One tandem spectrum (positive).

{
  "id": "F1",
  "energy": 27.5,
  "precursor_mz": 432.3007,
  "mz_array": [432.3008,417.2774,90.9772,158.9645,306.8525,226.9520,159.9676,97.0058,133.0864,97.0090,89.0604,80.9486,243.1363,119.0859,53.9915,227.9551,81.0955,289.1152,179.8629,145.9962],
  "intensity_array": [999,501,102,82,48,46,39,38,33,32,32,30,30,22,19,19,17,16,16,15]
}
Fragments with one fitting formula: 133.0864 C6H13O3+, 89.0604 C4H9O2+. Retention time: 473 s.

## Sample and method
Source: Homo sapiens
Mass spectrometer: Thermo Q Exactive Orbitrap
This injection: time: day 12; extract: hexane phase; method: hexane phase; reversed phase C18; positive mode; material: Adipocyte spheroids; treatment: adipogenic differentiation cocktail; strain: TERT-hWA
Study: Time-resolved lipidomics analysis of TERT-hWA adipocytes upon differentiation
